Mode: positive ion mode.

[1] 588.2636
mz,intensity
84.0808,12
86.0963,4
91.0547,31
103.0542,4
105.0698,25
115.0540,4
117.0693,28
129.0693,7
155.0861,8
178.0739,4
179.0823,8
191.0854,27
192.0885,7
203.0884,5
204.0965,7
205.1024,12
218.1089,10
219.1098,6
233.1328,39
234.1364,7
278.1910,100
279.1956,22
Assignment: By mass alone: 155.0861 C12H11+, 91.0547 C7H7+, 84.0808 C5H10N+. Commonly read as 91.0547 (benzyl or tropylium), though other structures fit. Formula: undetermined. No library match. tR 150 s.

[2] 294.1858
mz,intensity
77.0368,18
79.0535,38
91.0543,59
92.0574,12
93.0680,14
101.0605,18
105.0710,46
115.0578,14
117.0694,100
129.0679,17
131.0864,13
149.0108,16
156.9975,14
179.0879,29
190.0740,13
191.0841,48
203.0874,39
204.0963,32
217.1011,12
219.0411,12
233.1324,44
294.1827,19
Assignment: Tentative composition C20H24NO+. (p = 0.86). tR 151 s.
Assigned peaks: m/z 79.0535 C6H7+; m/z 91.0543 C7H7+; m/z 105.0710 C8H9+ (C12H15NO lost); m/z 117.0694 C9H9+ (C11H15NO lost); m/z 131.0864 C10H11+ (C10H13NO lost); m/z 191.0841 C15H11+ (C5H13NO lost); m/z 217.1011 C17H13+ (C3H11NO lost); m/z 233.1324 C18H17+ (C2H7NO lost); m/z 294.1827 C20H24NO+ precursor

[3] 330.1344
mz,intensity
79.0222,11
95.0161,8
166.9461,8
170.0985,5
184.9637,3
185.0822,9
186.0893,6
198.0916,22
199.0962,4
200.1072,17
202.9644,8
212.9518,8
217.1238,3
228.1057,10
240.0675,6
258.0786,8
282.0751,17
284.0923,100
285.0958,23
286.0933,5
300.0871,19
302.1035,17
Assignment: Ion C18H20NO5+, likely [M+H]+ of C18H19NO5; structure open. (p = 0.78). tR 152 s.
Assigned peaks: m/z 185.0822 C9H13O4+ (C9H7NO lost); m/z 198.0916 C13H12NO+ (C5H8O4 lost); m/z 200.1072 C13H14NO+ (C5H6O4 lost); m/z 240.0675 C14H10NO3+ (C4H10O2 lost); m/z 258.0786 C14H12NO4+ (C4H8O lost); m/z 282.0751 C16H12NO4+ (C2H8O lost); m/z 284.0923 C16H14NO4+ (C2H6O lost); m/z 300.0871 C16H14NO5+ (C2H6 lost); m/z 302.1035 C16H16NO5+ (C2H4 lost)

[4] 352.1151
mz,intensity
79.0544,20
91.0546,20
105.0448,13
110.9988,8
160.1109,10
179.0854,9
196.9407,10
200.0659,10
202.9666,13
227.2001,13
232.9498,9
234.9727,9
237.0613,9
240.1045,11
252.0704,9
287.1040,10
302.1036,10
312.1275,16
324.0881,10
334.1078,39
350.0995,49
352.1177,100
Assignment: Tentative composition C18H19NNaO5+. Another ion of the same compound would help confirm this. tR 152 s.

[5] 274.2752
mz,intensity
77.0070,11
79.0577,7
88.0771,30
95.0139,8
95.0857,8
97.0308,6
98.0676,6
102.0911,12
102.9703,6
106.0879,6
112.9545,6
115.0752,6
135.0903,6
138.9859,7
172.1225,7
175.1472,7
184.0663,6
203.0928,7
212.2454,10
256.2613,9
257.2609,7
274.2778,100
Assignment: By mass alone: 106.0879 C4H12NO2+, 88.0771 C4H10NO+. Formula: undetermined. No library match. tR 156 s.

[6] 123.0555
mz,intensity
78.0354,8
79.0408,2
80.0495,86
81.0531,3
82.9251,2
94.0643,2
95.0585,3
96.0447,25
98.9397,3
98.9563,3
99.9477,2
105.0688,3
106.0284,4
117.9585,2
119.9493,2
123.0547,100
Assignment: [M+H]+ of C6H6N2O, probably Nicotinamide, NC(=O)c1cccnc1. (p = 0.88). tR 159 s.
Assigned peaks: m/z 78.0354 C5H4N+ (CH3NO lost); m/z 80.0495 C5H6N+ (HNCO lost); m/z 96.0447 C5H6NO+ (HCN lost); m/z 106.0284 C6H4NO+ (NH3 lost); m/z 123.0547 C6H7N2O+ precursor
Structure candidates for C6H6N2O [M+H]+, most likely first: Nicotinamide, NC(=O)c1cccnc1: 0.88; other: 0.12

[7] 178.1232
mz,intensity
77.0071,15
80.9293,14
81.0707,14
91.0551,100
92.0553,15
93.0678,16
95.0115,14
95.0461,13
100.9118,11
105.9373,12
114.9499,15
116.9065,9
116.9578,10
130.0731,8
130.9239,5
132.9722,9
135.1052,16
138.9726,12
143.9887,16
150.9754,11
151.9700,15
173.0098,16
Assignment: Tentative composition C11H16NO+. Some main peaks are unassigned, so the spectrum may be mixed. tR 159 s.

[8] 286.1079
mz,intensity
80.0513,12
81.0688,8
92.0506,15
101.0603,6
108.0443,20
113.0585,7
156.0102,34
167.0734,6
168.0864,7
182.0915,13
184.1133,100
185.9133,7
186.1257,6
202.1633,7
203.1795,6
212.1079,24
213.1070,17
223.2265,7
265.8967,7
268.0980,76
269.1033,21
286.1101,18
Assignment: Ion C16H16NO4+, likely [M+H]+ of C16H15NO4; structure open. (p = 0.86). tR 160 s.
Assigned peaks: m/z 81.0688 C6H9+; m/z 92.0506 C6H6N+ (C10H10O4 lost); m/z 101.0603 C5H9O2+ (C11H7NO2 lost); m/z 108.0443 C6H6NO+ (C10H10O3 lost); m/z 113.0585 C6H9O2+ (C10H7NO2 lost); m/z 184.1133 C13H14N+ (C3H2O4 lost); m/z 212.1079 C14H14NO+ (C2H2O3 lost); m/z 268.0980 C16H14NO3+ (H2O lost); m/z 286.1101 C16H16NO4+ precursor
Structure candidates for C16H15NO4 [M+H]+, most likely first: Coumarin 343, O=C(O)c1cc2cc3c4c(c2oc1=O)CCCN4CCC3: 0.47; other: 0.53

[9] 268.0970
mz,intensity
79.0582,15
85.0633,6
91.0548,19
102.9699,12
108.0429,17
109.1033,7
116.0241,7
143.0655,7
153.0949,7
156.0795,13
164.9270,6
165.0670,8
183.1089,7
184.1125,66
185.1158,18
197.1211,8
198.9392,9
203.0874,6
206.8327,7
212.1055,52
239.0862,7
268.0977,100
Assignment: Tentative composition C16H14NO3+. (p = 0.68). tR 162 s.
Assigned peaks: m/z 91.0548 C7H7+ (C9H7NO3 lost); m/z 108.0429 C6H6NO+ (C10H8O2 lost); m/z 156.0795 C11H10N+ (C5H4O3 lost); m/z 184.1125 C13H14N+ (C3O3 lost); m/z 212.1055 C14H14NO+ (C2O2 lost); m/z 268.0977 C16H14NO3+ precursor
Structure candidates for C16H15NO4 [M+H-H2O]+, most likely first: Coumarin 343, O=C(O)c1cc2cc3c4c(c2oc1=O)CCCN4CCC3: 0.25; other: 0.75

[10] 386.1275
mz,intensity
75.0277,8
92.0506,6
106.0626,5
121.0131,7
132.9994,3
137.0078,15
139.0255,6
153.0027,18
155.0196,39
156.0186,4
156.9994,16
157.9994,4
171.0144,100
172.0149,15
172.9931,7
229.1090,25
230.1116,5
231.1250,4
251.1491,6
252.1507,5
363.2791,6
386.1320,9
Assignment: Ion C18H20N5O3S+, likely [M+H]+ of C18H19N5O3S; structure open. This scan alone may not settle the call. (p = 0.92). tR 163 s.
Assigned peaks: m/z 75.0277 C3H7S+; m/z 92.0506 C6H6N+; m/z 121.0131 C4HN4O+; m/z 137.0078 C4HN4O2+; m/z 139.0255 C4H3N4O2+; m/z 155.0196 C4H3N4O3+; m/z 229.1090 C12H13N4O+ (C6H7NO2S lost); m/z 252.1507 C16H18N3+ (C2H2N2O3S lost); m/z 386.1320 C18H20N5O3S+ precursor

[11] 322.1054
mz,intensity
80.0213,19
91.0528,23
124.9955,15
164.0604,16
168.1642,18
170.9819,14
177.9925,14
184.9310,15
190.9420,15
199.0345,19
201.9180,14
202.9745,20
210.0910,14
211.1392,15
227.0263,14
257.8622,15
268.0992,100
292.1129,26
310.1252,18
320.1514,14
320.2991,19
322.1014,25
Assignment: Tentative composition C17H17NNaO4+. Another ion of the same compound would help confirm this. Some main peaks are unassigned, so the spectrum may be mixed. tR 164 s.

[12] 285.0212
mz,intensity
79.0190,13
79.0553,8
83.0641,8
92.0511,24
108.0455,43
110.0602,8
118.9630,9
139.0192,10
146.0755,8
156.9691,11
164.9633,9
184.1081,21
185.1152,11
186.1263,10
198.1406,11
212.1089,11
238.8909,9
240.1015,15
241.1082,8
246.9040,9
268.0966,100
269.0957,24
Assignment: Tentative composition C10H10ClN4O2S+. This scan alone may not settle the call. Some main peaks are unassigned, so the spectrum may be mixed. tR 165 s.

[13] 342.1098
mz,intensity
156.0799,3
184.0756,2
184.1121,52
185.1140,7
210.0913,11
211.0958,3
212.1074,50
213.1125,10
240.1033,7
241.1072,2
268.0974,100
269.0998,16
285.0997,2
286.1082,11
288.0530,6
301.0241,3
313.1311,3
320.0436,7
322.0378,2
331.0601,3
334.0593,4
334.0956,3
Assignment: Likely calcium adduct ion: CaC13H22N2O6+. (p = 0.55). tR 166 s.

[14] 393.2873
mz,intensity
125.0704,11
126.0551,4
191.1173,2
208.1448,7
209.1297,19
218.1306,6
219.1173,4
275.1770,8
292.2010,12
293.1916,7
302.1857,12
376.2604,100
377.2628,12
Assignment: Tentatively CC(C)(C)C(=O)Nc1cc(NC(=O)C(C)(C)C)cc(NC(=O)C(C)(C)C)c1 (C21H33N3O3, [M+NH4]+). (p = 0.65). tR 168 s.
Assigned peaks: m/z 125.0704 C6H9N2O+; m/z 208.1448 C11H18N3O+ (C10H19NO2 lost); m/z 209.1297 C11H17N2O2+ (C10H20N2O lost); m/z 275.1770 C16H23N2O2+ (C5H14N2O lost); m/z 292.2010 C16H26N3O2+ (C5H11NO lost); m/z 376.2604 C21H34N3O3+ (NH3 lost)
Structure candidates for C21H33N3O3 [M+NH4]+, most likely first: CC(C)(C)C(=O)Nc1cc(NC(=O)C(C)(C)C)cc(NC(=O)C(C)(C)C)c1: 0.65; N-[3,5-bis(2-methylbutanoylamino)phenyl]-2-methylbutanamide, CCC(C)C(=O)Nc1cc(NC(=O)C(C)CC)cc(NC(=O)C(C)CC)c1: 0.05; other: 0.30

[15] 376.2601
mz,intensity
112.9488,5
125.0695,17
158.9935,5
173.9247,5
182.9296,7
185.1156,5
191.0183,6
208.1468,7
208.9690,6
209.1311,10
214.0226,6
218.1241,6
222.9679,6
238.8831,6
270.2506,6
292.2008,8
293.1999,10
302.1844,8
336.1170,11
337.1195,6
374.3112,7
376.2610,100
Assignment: Composition C21H34N3O3+; not identified further. This scan alone may not settle the call. tR 170 s.

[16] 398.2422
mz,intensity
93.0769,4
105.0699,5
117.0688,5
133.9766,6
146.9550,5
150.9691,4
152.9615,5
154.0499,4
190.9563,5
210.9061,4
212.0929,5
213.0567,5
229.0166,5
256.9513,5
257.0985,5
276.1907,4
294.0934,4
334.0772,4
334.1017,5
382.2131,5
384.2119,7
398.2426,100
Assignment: Composition C21H33N3NaO3+; not identified further. Another ion of the same compound would help confirm this. tR 170 s.

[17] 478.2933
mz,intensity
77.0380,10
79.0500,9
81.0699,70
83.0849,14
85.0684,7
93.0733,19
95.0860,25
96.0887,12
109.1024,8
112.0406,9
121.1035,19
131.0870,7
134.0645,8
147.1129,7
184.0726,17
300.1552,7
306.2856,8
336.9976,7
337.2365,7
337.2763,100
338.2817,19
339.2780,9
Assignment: Tentative composition C23H45NO7P+. Class: Glycerophospholipids. (p = 0.83). tR 171 s.
Assigned peaks: m/z 77.0380 C6H5+; m/z 81.0699 C6H9+; m/z 83.0849 C6H11+; m/z 95.0860 C7H11+; m/z 109.1024 C8H13+; m/z 112.0406 C5H6NO2+; m/z 131.0870 C10H11+; m/z 184.0726 C5H15NO4P+; m/z 300.1552 C11H27NO6P+ (C12H18O lost); m/z 337.2365 C20H33O4+ (C3H12NO3P lost); m/z 337.2763 C21H37O3+ (C2H8NO4P lost)

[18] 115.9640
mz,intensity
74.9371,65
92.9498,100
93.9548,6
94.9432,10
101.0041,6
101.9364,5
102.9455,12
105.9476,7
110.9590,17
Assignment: Reads as inorganic or metal-containing ion. (p = 0.80). tR 176 s.

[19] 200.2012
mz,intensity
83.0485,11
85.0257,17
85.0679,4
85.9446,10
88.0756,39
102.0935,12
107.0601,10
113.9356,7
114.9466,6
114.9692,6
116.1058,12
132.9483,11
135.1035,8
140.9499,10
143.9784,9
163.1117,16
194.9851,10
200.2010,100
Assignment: Tentative composition C12H26NO+. tR 178 s.

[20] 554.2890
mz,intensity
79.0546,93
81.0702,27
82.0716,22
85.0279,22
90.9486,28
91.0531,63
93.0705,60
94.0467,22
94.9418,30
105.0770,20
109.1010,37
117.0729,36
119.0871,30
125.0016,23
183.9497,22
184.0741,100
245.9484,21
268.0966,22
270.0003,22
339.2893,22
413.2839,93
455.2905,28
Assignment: By mass alone: 93.0705 C7H9+, 81.0702 C6H9+, 79.0546 C6H7+. Formula: undetermined. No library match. tR 180 s.

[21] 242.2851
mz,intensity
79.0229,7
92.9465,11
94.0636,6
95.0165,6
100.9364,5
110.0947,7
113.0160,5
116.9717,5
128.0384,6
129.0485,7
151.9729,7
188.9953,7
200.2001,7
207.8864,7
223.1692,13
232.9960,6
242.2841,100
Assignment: Tentative composition C16H36N+. This scan alone may not settle the call. tR 180 s.

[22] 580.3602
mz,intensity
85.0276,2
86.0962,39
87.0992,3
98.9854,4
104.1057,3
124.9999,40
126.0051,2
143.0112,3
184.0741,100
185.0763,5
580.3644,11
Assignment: Ion C28H55NO9P+, likely [M+H]+ of C28H54NO9P; structure open. Class: Glycerophospholipids. (p = 0.93). tR 182 s.
Assigned peaks: m/z 86.0962 C5H12N+; m/z 124.9999 C2H6O4P+; m/z 580.3644 C28H55NO9P+ precursor

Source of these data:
Acquired on: maXis
Run type: blank
Dataset: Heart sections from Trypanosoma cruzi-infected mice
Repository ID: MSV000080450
